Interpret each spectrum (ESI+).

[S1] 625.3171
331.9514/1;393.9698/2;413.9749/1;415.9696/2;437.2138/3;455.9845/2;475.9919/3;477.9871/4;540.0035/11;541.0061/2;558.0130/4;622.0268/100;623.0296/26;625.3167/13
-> Ion formula probably C30H50NaO12+. A better scan would help confirm this. Some main peaks are unassigned, so the spectrum may be mixed. RT 5.8 min.

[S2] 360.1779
105.0330/34 (C7H5O+);109.1005/3;119.0869/2;121.1019/3;123.0799/2;125.0964/3;127.1122/2;143.1059/2;149.0591/100 (C9H9O2+);150.0621/14;163.0750/5 (C10H11O2+ loss of C10H15NO3);201.1478/9 (C11H21O3+ loss of C9H5NO2);217.1408/5;339.2730/2
-> Ion formula C20H26NO5+; adduct and structure open. A better scan would help confirm this. RT 6.0 min.

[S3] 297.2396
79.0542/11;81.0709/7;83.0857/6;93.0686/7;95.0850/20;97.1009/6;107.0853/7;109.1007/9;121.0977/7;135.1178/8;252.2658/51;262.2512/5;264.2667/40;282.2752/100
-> Fragments with one fitting formula: 97.1009 C7H13+, 83.0857 C6H11+, 81.0709 C6H9+. No formula scored well. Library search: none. RT 6.3 min.

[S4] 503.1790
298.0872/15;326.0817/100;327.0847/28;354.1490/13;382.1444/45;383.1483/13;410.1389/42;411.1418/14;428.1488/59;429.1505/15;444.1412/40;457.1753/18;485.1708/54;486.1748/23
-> Precursor loses H2O to 485.1708, CH2O2 to 457.1753, C2H5NO2 to 428.1488. Ranked ion formulas (unconfirmed): C23H27N4O9+ 0.48. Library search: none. RT 6.2 min.

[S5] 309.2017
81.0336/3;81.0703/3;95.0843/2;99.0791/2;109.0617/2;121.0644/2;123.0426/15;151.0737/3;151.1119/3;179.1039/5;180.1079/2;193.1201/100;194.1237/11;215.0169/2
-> Ranked ion formulas (unconfirmed): C13H29N2O6+ 0.14. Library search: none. RT 6.4 min.

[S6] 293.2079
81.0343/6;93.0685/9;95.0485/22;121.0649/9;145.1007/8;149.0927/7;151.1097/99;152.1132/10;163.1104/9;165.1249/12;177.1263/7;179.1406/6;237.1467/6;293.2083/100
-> Ranked ion formulas (unconfirmed): C13H29N2O5+ 0.77. If right, neutral C13H28N2O5, [M+H]+. Under C13H29N2O5+: fragment formulas: 237.1467 C9H21N2O5+, 179.1406 C7H19N2O3+, 165.1249 C6H17N2O3+, 163.1104 C6H15N2O3+, 151.1097 C5H15N2O3+, 149.0927 C5H13N2O3+, 145.1007 C11H13+, 121.0649 C8H9O+, 95.0485 C6H7O+, 93.0685 C7H9+, 81.0343 C5H5O+. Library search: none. RT 6.3 min.

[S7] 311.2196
81.0694/15 (C6H9+);105.0346/44 (C7H5O+);105.0682/13;107.0854/22 (C8H11+);109.0644/13 (C7H9O+);109.1001/25 (C8H13+);121.1009/16 (C9H13+ loss of C9H18O4);133.1018/15 (C10H13+ loss of C8H18O4);135.0809/13 (C9H11O+ loss of C9H20O3);137.0945/28;141.0900/21 (C8H13O2+ loss of C10H18O2);147.1168/16 (C11H15+ loss of C7H16O4);149.0596/100 (C9H9O2+ loss of C9H22O2);151.1119/18 (C10H15O+ loss of C8H16O3)
-> Ion formula C18H31O4+; adduct and structure open. A better scan would help confirm this. RT 6.0 min.

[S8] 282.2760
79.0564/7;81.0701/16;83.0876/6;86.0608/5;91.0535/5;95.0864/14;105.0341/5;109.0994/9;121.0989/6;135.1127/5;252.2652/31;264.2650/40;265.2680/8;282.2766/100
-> Precursor loses H2O to 264.2650, CH2O to 252.2652. Fragments with one fitting formula: 79.0564 C6H7+. No formula scored well. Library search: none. RT 6.3 min.

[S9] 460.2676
105.0320/14;111.0435/15 (C6H7O2+);119.0857/100 (C9H11+);125.0993/13;126.0220/18;133.1028/14 (C10H13+);135.0804/56 (C9H11O+);159.1168/13 (C12H15+);189.1674/12;281.1362/12;282.2766/22;457.3127/58;458.3112/43;460.2721/18 (C26H38NO6+ (precursor))
-> Ion formula probably C26H38NO6+. RT 5.8 min.

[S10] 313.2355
81.0705/5 (C6H9+);95.0865/8 (C7H11+);105.0333/37 (C7H5O+);105.0701/6 (C8H9+);107.0854/9 (C8H11+);109.1000/7 (C8H13+);123.1164/7 (C9H15+ loss of C9H18O4);137.0953/7 (C9H13O+ loss of C9H20O3);147.1165/10 (C11H15+ loss of C7H18O4);149.0593/100 (C9H9O2+ loss of C9H24O2);165.1275/5 (C11H17O+ loss of C7H16O3);179.1427/11 (C12H19O+ loss of C6H14O3);277.2149/6 (C18H29O2+ loss of 2 H2O);295.2259/9 (C18H31O3+ loss of H2O)
-> Ion formula C18H33O4+; adduct and structure open. A better scan would help confirm this. RT 5.9 min.

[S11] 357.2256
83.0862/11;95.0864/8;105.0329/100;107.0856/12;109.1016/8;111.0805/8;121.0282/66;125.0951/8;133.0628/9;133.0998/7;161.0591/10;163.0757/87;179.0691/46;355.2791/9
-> Fragments with one fitting formula: 83.0862 C6H11+. No formula scored well. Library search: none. RT 5.9 min.

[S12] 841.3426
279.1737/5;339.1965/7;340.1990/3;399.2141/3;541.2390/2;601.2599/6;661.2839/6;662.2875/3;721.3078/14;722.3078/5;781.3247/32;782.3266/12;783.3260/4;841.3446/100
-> Precursor loses C2H4O2 to 781.3247, C6H12O6 to 661.2839. No formula scored well. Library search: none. RT 5.8 min.

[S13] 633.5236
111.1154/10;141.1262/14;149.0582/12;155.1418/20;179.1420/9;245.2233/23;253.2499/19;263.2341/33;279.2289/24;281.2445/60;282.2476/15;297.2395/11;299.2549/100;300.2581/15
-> No formula scored well. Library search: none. RT 6.2 min.

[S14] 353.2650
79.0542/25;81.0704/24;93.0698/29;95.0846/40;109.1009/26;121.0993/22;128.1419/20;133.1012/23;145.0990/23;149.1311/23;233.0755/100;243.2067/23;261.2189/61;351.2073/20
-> Ion formula probably C21H35O4+. What was isolated is the M+2 isotope of that ion. RT 6.2 min.

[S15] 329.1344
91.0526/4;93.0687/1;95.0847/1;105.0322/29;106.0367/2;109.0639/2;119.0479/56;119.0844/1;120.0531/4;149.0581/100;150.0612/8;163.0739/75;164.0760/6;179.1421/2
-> Ranked ion formulas (unconfirmed): C14H21N2O7+ 0.19. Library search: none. RT 6.4 min.

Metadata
Species: Homo sapiens
MS platform: maXis
Preparation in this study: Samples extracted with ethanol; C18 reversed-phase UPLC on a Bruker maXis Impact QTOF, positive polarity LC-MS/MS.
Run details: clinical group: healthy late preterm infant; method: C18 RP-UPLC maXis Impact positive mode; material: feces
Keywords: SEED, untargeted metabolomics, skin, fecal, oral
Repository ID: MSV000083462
